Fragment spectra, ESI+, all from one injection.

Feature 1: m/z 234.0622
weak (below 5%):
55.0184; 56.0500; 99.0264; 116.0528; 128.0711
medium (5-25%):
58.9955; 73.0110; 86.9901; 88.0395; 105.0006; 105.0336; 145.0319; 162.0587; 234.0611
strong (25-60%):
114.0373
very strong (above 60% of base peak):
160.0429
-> Ion C9H16NO2S2+, likely [M+H]+ of C9H15NO2S2; structure open. Class: Carboxylic acids and derivatives. Observed at 8.9 min.
Annotated peaks: 56.0500 C3H6N+; 58.9955 C2H3S+; 73.0110 C3H5S+; 86.9901 C3H3OS+; 88.0395 C3H6NO2+; 105.0006 C3H5O2S+; 105.0336 C7H5O+; 114.0373 C5H8NS+; 145.0319 C6H9O2S+ loss of C3H7NS; 160.0429 C6H10NO2S+ loss of C3H6S; 162.0587 C6H12NO2S+ loss of C3H4S; 234.0611 C9H16NO2S2+ precursor

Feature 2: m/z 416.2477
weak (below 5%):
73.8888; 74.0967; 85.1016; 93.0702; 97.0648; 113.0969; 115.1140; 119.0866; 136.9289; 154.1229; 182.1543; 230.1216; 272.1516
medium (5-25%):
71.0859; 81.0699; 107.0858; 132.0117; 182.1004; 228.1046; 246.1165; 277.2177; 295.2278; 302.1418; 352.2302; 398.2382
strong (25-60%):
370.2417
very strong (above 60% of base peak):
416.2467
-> Ion C21H38NO5S+, likely [M+H]+ of C21H37NO5S; structure open. This scan alone may not settle the call. Observed at 9.2 min.
Annotated peaks: 71.0859 C5H11+; 74.0967 C4H12N+; 81.0699 C6H9+; 85.1016 C6H13+; 93.0702 C7H9+; 97.0648 C6H9O+; 107.0858 C8H11+; 113.0969 C7H13O+; 119.0866 C9H11+; 132.0117 C4H6NO2S+; 154.1229 C9H16NO+; 182.1004 C10H16NS+; 182.1543 C11H20NO+; 228.1046 C11H18NO2S+; 230.1216 C11H20NO2S+; 246.1165 C11H20NO3S+; 295.2278 C18H31O3+; 302.1418 C14H24NO4S+; 352.2302 C20H34NO2S+ loss of CH2O2 + H2O; 370.2417 C20H36NO3S+ loss of CH2O2; 416.2467 C21H38NO5S+ precursor

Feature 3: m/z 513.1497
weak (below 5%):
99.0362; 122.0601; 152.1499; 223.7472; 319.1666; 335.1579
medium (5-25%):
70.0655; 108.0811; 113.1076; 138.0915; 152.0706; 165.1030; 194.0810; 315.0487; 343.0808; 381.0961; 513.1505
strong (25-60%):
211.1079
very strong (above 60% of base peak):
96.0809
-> By mass alone: 165.1030 C9H13N2O+, 152.0706 C8H10NO2+, 138.0915 C8H12NO+, 113.1076 C6H13N2+, 108.0811 C7H10N+, 96.0809 C6H10N+, 70.0655 C4H8N+. No confident formula. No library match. Observed at 8.7 min.

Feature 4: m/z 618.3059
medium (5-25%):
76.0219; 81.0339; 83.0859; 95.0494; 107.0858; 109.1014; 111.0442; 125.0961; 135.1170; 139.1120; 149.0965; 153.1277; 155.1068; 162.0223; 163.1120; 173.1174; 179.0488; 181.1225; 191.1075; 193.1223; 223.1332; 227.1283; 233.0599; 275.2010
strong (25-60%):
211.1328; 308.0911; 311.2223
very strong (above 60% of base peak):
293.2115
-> By mass alone: 173.1174 C9H17O3+, 163.1120 C11H15O+, 155.1068 C9H15O2+, 153.1277 C10H17O+, 149.0965 C10H13O+, 139.1120 C9H15O+, 135.1170 C10H15+, 125.0961 C8H13O+, 111.0442 C6H7O2+, 109.1014 C8H13+, 107.0858 C8H11+, 95.0494 C6H7O+, 83.0859 C6H11+, 81.0339 C5H5O+. Ranked ion formulas (unconfirmed): C28H48N3O10S+ (100% of fragment height); C36H44NO8+ (96% of fragment height). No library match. Observed at 9.2 min.

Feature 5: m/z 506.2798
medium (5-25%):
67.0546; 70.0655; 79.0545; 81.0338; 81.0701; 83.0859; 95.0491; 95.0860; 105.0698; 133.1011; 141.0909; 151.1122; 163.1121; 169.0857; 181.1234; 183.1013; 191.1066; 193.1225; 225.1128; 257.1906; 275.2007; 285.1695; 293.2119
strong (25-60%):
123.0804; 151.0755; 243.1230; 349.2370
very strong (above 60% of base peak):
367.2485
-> By mass alone: 163.1121 C11H15O+, 151.1122 C10H15O+, 141.0909 C8H13O2+, 133.1011 C10H13+, 123.0804 C8H11O+, 105.0698 C8H9+, 95.0860 C7H11+, 95.0491 C6H7O+, 83.0859 C6H11+, 81.0701 C6H9+, 81.0338 C5H5O+, 79.0545 C6H7+, 70.0655 C4H8N+, 67.0546 C5H7+. Ranked ion formulas (unconfirmed): C24H46NO6P2+ (100% of fragment height). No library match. Observed at 8.8 min.

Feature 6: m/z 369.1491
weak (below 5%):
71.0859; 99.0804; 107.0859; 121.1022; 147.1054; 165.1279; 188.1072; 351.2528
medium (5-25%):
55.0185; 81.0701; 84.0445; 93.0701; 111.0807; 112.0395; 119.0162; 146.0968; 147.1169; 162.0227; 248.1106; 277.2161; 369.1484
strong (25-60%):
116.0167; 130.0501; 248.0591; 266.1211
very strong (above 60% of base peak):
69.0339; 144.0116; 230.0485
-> By mass alone: 147.1169 C11H15+, 146.0968 C10H12N+, 130.0501 C5H8NO3+, 112.0395 C5H6NO2+, 111.0807 C7H11O+, 93.0701 C7H9+, 84.0445 C4H6NO+, 81.0701 C6H9+, 69.0339 C4H5O+, 55.0185 C3H3O+. Ranked ion formulas (unconfirmed): C17H25N2O5S+ (93% of fragment height). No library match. Observed at 8.9 min.

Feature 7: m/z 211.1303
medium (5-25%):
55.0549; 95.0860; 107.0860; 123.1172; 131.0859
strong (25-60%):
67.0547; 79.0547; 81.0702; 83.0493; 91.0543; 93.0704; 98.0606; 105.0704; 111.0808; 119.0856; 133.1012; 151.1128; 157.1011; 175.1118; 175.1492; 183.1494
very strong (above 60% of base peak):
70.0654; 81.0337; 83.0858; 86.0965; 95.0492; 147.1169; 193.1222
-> By mass alone: 86.0965 C5H12N+, 83.0858 C6H11+. Often a marker: 86.0965 (leucine or isoleucine immonium); isomers are possible. No confident formula. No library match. Observed at 9.2 min.

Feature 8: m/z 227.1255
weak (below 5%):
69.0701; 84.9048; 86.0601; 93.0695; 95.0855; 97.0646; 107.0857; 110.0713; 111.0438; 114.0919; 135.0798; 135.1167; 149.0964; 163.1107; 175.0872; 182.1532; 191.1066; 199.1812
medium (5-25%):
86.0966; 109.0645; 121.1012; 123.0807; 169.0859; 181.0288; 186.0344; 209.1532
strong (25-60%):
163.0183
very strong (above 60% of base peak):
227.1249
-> By mass alone: 86.0966 C5H12N+, 69.0701 C5H9+. Often a marker: 86.0966 (leucine or isoleucine immonium); isomers are possible. No confident formula. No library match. Observed at 8.8 min.

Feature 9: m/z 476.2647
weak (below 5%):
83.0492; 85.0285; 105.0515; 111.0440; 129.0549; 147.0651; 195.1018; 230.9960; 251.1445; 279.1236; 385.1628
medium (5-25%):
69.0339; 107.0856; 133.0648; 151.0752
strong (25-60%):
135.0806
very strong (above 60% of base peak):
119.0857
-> Best ion formula, uncertain: C26H38NO7+. Observed at 9.3 min.
Annotated peaks: 69.0339 C4H5O+; 85.0285 C4H5O2+; 107.0856 C8H11+; 119.0857 C9H11+; 129.0549 C6H9O3+; 133.0648 C9H9O+; 135.0806 C9H11O+; 151.0752 C9H11O2+; 279.1236 C15H19O5+

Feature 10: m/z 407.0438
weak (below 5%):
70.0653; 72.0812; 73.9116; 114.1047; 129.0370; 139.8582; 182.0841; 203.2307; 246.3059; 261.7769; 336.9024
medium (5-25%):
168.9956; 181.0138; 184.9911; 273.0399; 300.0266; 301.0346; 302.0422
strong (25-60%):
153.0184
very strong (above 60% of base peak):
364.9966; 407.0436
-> Neutral losses: C3H6 to 364.9966. Ranked ion formulas (unconfirmed): C18H15O9S+ (72% of fragment height). The first would be C18H14O9S as [M+H]+. Under C18H15O9S+: fragments: 364.9966 C15H9O9S+, 301.0346 C15H9O7+, 273.0399 C14H9O6+, 184.9911 C7H5O4S+, 181.0138 C8H5O5+, 168.9956 C7H5O3S+, 153.0184 C7H5O4+, 129.0370 C6H9OS+. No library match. Observed at 8.7 min.

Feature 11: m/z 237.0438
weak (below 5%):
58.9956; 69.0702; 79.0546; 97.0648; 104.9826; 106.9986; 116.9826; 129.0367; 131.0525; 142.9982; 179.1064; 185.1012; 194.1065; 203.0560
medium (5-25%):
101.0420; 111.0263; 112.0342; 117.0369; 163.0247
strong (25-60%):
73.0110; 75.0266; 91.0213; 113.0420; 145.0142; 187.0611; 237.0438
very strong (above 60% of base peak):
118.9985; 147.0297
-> Ion C9H17OS3+, likely [M+H]+ of C9H16OS3; structure open. Observed at 9.2 min.
Annotated peaks: 69.0702 C5H9+; 73.0110 C3H5S+; 75.0266 C3H7S+; 91.0213 C3H7OS+; 101.0420 C5H9S+; 111.0263 C6H7S+; 113.0420 C6H9S+; 117.0369 C5H9OS+; 118.9985 C4H7S2+; 145.0142 C6H9S2+ loss of C3H8OS; 147.0297 C6H11S2+ loss of C3H6OS; 163.0247 C6H11OS2+ loss of C3H6S; 187.0611 C9H15S2+ loss of H2OS; 237.0438 C9H17OS3+ precursor

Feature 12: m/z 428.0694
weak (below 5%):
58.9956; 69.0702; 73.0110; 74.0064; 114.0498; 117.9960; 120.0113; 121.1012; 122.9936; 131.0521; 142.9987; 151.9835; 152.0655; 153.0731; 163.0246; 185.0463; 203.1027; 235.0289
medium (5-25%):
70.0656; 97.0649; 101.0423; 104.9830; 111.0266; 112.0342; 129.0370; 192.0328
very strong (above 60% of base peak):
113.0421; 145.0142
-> By mass alone: 97.0649 C6H9O+, 70.0656 C4H8N+. No confident formula. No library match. Observed at 8.7 min.

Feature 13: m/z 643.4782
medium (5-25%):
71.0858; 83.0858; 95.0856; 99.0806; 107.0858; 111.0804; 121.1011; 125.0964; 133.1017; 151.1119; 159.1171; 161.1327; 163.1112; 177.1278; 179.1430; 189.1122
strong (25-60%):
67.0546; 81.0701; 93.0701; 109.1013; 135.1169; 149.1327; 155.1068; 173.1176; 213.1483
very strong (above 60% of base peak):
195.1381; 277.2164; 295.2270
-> Best ion formula, uncertain: C36H67O9+. This ion alone may not settle the call. Observed at 9.1 min.
Annotated peaks: 67.0546 C5H7+; 71.0858 C5H11+; 81.0701 C6H9+; 83.0858 C6H11+; 93.0701 C7H9+; 95.0856 C7H11+; 99.0806 C6H11O+; 107.0858 C8H11+; 109.1013 C8H13+; 111.0804 C7H11O+; 121.1011 C9H13+; 125.0964 C8H13O+; 133.1017 C10H13+; 135.1169 C10H15+; 149.1327 C11H17+; 151.1119 C10H15O+; 155.1068 C9H15O2+; 159.1171 C12H15+; 161.1327 C12H17+; 163.1112 C11H15O+; 173.1176 C9H17O3+; 177.1278 C12H17O+; 179.1430 C12H19O+; 189.1122 C9H17O4+; 195.1381 C12H19O2+; 213.1483 C12H21O3+; 277.2164 C18H29O2+; 295.2270 C18H31O3+

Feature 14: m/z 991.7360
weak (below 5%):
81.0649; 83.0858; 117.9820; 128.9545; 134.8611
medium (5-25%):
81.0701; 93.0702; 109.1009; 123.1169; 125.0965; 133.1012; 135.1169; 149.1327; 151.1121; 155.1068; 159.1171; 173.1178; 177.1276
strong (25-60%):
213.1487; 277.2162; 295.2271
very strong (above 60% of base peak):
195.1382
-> By mass alone: 173.1178 C9H17O3+, 159.1171 C12H15+, 155.1068 C9H15O2+, 151.1121 C10H15O+, 149.1327 C11H17+, 135.1169 C10H15+, 133.1012 C10H13+, 125.0965 C8H13O+, 123.1169 C9H15+, 109.1009 C8H13+, 93.0702 C7H9+, 81.0701 C6H9+. No confident formula. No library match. Observed at 9.1 min.

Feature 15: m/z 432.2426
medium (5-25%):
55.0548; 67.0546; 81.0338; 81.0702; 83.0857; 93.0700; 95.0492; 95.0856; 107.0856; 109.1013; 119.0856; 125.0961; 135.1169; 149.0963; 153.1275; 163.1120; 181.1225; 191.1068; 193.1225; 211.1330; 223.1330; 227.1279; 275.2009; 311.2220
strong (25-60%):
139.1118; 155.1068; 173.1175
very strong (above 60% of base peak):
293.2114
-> Best ion formula, uncertain: C21H38NO6S+. Observed at 9.3 min.
Annotated peaks: 55.0548 C4H7+; 67.0546 C5H7+; 81.0338 C5H5O+; 81.0702 C6H9+; 83.0857 C6H11+; 93.0700 C7H9+; 95.0492 C6H7O+; 95.0856 C7H11+; 107.0856 C8H11+; 109.1013 C8H13+; 119.0856 C9H11+; 125.0961 C8H13O+; 135.1169 C10H15+; 139.1118 C9H15O+; 149.0963 C10H13O+; 153.1275 C10H17O+; 155.1068 C9H15O2+; 163.1120 C11H15O+; 173.1175 C9H17O3+; 181.1225 C11H17O2+; 191.1068 C12H15O2+; 193.1225 C12H17O2+; 211.1330 C12H19O3+; 223.1330 C13H19O3+; 227.1279 C12H19O4+; 275.2009 C18H27O2+; 293.2114 C18H29O3+; 311.2220 C18H31O4+

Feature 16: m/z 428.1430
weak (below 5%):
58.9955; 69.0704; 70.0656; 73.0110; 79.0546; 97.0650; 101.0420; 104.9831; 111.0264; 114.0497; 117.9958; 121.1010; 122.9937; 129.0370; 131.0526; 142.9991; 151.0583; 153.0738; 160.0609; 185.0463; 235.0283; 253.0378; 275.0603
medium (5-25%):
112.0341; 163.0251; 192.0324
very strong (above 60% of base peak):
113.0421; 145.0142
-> No confident formula. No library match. Observed at 8.8 min.

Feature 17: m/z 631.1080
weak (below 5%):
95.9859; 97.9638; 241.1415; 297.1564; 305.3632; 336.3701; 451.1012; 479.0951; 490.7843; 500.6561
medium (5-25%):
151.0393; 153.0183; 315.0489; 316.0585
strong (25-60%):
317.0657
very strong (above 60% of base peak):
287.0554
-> Best ion formula, uncertain: C32H23O14+. Observed at 9.3 min.
Possible structures for C32H22O14 [M+H]+ (probability): COc1cc(O)c2c(=O)c(O)c(-c3ccc4c(c3)OC3(O)C(=O)c5c(O)cc(O)cc5OC3(c3ccc(O)c(OC)c3)O4)oc2c1 (in silico): 0.07; COc1cc(O)c2c(=O)c(O)c(-c3ccc4c(c3)OC3(O)C(=O)c5c(O)cc(O)cc5OC3(c3ccc(OC)c(O)c3)O4)oc2c1 (in silico): 0.04; not listed: 0.89
Annotated peaks: 151.0393 C8H7O3+; 153.0183 C7H5O4+; 287.0554 C15H11O6+; 317.0657 C16H13O7+

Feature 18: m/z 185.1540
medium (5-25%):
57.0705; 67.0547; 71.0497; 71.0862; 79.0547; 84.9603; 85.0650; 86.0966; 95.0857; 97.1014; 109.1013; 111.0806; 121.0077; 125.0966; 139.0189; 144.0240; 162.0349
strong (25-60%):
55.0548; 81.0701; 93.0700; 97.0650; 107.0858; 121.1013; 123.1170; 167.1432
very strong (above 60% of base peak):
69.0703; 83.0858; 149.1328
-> Neutral losses: H2O to 167.1432, 2 H2O to 149.1328. By mass alone: 167.1432 C11H19O+, 125.0966 C8H13O+, 123.1170 C9H15+, 111.0806 C7H11O+, 109.1013 C8H13+, 97.1014 C7H13+, 97.0650 C6H9O+, 95.0857 C7H11+, 85.0650 C5H9O+, 83.0858 C6H11+, 81.0701 C6H9+, 71.0862 C5H11+, 71.0497 C4H7O+, 69.0703 C5H9+, 67.0547 C5H7+, 57.0705 C4H9+, 55.0548 C4H7+. No confident formula. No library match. Observed at 8.9 min.

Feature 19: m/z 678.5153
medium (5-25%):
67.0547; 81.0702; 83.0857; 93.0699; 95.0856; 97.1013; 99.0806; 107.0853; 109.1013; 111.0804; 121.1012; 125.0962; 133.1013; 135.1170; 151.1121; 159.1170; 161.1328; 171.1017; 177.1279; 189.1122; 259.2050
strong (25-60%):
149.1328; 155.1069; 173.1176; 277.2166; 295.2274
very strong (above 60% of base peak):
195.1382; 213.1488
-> Ion C36H72NO10+, likely [M+NH4]+ of C36H68O10; structure open. Observed at 9.1 min.
Annotated peaks: 67.0547 C5H7+; 81.0702 C6H9+; 83.0857 C6H11+; 93.0699 C7H9+; 95.0856 C7H11+; 97.1013 C7H13+; 99.0806 C6H11O+; 107.0853 C8H11+; 109.1013 C8H13+; 111.0804 C7H11O+; 121.1012 C9H13+; 125.0962 C8H13O+; 133.1013 C10H13+; 135.1170 C10H15+; 149.1328 C11H17+; 151.1121 C10H15O+; 155.1069 C9H15O2+; 159.1170 C12H15+; 161.1328 C12H17+; 171.1017 C9H15O3+; 173.1176 C9H17O3+; 177.1279 C12H17O+; 189.1122 C9H17O4+; 195.1382 C12H19O2+; 213.1488 C12H21O3+; 259.2050 C18H27O+; 277.2166 C18H29O2+; 295.2274 C18H31O3+

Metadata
Source given for the study: 818|Bacteroides thetaiotaomicron
Instrument: Q Exactive
Sample: extract: C18 SPE, methanol-water (1:1); treatment: Onions extract; time: 72 h; medium: PSB; method: C18 reverse phase, positive mode, Q Exactive
Title: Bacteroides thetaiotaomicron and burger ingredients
